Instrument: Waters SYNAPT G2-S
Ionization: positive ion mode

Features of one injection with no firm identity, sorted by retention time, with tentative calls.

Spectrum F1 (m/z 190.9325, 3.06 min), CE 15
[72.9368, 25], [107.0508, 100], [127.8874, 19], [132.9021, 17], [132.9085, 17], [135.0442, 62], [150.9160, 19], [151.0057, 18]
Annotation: Likely inorganic or metal-containing ion. A better scan would help confirm this. Confidence 0.78.

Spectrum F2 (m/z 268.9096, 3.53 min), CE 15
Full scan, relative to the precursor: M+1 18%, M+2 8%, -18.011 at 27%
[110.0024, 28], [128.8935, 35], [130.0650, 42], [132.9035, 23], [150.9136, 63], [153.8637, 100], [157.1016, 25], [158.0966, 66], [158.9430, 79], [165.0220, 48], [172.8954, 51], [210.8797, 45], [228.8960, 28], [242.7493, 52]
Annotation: No annotation.

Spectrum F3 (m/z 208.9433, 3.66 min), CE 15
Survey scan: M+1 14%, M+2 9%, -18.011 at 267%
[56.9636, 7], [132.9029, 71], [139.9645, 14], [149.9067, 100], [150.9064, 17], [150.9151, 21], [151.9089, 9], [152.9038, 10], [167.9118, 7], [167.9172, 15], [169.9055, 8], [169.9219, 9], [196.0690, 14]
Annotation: Likely inorganic or metal-containing ion. Confidence 0.80.

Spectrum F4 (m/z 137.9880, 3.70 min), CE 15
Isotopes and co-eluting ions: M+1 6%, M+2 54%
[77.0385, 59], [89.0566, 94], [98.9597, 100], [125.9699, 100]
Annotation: Likely inorganic or metal-containing ion. A better scan would help confirm this. Confidence 0.78.

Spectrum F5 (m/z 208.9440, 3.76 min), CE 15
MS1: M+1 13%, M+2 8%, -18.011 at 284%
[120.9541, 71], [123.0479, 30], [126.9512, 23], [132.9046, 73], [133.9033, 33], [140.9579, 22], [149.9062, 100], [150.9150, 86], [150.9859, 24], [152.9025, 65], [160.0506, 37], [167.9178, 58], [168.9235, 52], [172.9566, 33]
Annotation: Likely inorganic or metal-containing ion. A better scan would help confirm this. Confidence 0.78.

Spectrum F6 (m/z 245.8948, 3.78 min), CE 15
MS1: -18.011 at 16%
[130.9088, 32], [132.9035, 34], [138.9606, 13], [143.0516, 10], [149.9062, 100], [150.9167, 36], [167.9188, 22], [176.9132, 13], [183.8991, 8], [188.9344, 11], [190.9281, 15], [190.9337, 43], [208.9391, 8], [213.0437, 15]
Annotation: Likely inorganic or metal-containing ion. Confidence 0.80.

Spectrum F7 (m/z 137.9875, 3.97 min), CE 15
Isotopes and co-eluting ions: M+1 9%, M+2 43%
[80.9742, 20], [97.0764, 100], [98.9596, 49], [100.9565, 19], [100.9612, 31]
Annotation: Likely inorganic or metal-containing ion. A better scan would help confirm this. Confidence 0.77.

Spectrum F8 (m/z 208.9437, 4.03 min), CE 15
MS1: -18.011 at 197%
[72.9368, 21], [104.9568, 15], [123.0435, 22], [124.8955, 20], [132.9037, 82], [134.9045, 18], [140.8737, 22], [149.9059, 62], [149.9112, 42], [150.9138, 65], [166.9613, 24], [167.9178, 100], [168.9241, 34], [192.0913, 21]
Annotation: Likely inorganic or metal-containing ion. Confidence 0.80.

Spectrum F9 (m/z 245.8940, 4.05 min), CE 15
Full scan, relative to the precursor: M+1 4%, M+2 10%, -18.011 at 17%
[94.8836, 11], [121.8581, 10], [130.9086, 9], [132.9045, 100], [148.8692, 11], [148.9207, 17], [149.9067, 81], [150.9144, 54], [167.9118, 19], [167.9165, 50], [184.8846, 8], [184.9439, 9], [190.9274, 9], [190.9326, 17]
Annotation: Likely inorganic or metal-containing ion. Confidence 0.80.

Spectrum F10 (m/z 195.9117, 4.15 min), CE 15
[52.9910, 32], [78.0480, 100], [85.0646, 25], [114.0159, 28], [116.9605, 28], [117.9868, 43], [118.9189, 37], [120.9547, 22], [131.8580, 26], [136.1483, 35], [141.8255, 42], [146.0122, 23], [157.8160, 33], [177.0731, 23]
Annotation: Likely inorganic or metal-containing ion. A better scan would help confirm this. Confidence 0.78.

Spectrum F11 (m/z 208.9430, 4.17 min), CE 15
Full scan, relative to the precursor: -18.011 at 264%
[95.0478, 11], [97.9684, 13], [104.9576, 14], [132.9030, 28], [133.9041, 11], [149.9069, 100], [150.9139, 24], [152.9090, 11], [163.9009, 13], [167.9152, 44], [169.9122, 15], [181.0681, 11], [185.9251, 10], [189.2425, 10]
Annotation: Likely inorganic or metal-containing ion. Confidence 0.80.

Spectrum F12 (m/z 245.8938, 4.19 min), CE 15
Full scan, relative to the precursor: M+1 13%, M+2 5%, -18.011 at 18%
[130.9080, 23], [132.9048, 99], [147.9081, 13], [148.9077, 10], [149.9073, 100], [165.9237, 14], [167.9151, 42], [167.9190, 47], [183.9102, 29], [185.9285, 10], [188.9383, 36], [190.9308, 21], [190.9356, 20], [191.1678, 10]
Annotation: Likely inorganic or metal-containing ion. Confidence 0.80.

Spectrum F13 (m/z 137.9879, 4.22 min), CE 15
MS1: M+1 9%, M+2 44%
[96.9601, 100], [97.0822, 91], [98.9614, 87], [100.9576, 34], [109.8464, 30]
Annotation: Likely inorganic or metal-containing ion. A better scan would help confirm this. Confidence 0.78.

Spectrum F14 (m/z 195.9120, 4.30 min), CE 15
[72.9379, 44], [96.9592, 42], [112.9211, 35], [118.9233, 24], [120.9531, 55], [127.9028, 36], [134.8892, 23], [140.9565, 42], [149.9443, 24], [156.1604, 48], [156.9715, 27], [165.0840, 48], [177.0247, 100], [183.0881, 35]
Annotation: Likely inorganic or metal-containing ion. A better scan would help confirm this. Confidence 0.78.

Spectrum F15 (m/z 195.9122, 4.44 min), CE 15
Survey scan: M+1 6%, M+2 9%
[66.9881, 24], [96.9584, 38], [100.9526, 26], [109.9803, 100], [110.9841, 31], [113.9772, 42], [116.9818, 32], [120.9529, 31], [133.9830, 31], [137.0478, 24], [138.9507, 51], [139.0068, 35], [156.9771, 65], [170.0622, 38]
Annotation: Likely inorganic or metal-containing ion. A better scan would help confirm this. Confidence 0.77.

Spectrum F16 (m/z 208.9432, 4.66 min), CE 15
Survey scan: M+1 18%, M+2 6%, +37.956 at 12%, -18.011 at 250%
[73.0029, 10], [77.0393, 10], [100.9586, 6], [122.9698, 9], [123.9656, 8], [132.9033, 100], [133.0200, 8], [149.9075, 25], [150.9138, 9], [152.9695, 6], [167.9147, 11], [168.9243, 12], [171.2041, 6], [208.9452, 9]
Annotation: Likely inorganic or metal-containing ion. A better scan would help confirm this. Confidence 0.78.

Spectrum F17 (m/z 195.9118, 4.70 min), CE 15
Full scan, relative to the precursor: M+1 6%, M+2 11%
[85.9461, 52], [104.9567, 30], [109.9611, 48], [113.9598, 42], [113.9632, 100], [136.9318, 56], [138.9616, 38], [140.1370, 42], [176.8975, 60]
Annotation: Likely inorganic or metal-containing ion. A better scan would help confirm this. Confidence 0.78.

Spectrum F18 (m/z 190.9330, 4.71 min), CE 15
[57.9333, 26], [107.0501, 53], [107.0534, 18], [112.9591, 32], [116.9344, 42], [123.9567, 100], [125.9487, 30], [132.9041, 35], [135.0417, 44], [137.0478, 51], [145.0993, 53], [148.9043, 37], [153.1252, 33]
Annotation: Precursor loses C2H2O3 to 116.9344.

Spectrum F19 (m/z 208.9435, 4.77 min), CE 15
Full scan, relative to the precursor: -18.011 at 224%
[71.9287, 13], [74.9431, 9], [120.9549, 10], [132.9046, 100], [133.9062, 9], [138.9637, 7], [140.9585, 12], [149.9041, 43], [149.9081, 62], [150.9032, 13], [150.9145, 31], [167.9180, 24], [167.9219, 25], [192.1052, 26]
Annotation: Likely inorganic or metal-containing ion. Confidence 0.80.

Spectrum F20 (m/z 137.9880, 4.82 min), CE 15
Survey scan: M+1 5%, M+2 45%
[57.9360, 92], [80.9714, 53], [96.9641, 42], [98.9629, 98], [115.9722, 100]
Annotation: Likely inorganic or metal-containing ion. A better scan would help confirm this. Confidence 0.76.

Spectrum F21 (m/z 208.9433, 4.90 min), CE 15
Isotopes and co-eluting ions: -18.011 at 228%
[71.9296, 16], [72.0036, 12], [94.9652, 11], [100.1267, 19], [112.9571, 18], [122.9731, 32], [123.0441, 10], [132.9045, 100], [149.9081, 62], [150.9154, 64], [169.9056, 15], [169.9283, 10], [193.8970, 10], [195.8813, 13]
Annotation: Likely inorganic or metal-containing ion. A better scan would help confirm this. Confidence 0.78.

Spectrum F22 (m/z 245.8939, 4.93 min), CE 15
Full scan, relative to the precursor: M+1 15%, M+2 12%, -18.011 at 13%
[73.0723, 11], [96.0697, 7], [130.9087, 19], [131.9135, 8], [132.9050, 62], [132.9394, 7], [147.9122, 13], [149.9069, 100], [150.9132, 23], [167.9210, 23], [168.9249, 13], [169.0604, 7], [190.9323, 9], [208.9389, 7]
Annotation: Likely inorganic or metal-containing ion. Confidence 0.80.

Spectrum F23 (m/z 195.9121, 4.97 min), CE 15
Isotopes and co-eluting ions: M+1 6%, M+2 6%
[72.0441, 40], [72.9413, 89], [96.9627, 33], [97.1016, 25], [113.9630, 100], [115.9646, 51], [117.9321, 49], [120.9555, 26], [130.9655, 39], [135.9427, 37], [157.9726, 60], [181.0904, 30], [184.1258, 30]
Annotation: Likely inorganic or metal-containing ion. A better scan would help confirm this. Confidence 0.78.

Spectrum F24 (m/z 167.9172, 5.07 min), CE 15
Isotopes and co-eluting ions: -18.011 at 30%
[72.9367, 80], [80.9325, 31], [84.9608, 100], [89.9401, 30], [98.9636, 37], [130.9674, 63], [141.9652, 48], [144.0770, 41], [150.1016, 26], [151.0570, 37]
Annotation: Likely inorganic or metal-containing ion. A better scan would help confirm this. Confidence 0.78.

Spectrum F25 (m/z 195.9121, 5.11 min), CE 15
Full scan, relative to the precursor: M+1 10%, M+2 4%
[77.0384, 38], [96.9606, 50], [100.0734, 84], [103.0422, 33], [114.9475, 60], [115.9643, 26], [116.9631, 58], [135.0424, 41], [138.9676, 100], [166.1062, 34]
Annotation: Likely inorganic or metal-containing ion. A better scan would help confirm this. Confidence 0.78.

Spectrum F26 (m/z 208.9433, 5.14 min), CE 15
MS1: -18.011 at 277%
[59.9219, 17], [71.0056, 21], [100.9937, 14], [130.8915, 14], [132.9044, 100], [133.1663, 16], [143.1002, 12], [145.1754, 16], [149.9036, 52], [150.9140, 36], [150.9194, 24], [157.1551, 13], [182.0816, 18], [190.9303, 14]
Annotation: Likely inorganic or metal-containing ion. A better scan would help confirm this. Confidence 0.78.

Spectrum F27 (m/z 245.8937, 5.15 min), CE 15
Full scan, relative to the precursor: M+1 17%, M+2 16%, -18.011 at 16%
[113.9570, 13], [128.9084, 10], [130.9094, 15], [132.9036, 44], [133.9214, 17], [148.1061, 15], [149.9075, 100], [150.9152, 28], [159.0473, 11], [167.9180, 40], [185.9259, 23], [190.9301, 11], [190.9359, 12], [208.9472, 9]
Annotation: Likely inorganic or metal-containing ion. A better scan would help confirm this. Confidence 0.78.

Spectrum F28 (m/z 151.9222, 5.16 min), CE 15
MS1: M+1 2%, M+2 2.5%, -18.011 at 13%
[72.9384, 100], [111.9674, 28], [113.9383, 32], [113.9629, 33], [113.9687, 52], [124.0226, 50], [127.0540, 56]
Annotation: Likely inorganic or metal-containing ion. A better scan would help confirm this. Confidence 0.78.

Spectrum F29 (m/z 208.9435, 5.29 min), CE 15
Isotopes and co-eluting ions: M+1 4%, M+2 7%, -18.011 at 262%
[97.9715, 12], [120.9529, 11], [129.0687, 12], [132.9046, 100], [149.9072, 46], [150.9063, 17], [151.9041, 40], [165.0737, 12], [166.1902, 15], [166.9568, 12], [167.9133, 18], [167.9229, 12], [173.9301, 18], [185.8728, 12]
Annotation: Likely inorganic or metal-containing ion. A better scan would help confirm this. Confidence 0.78.
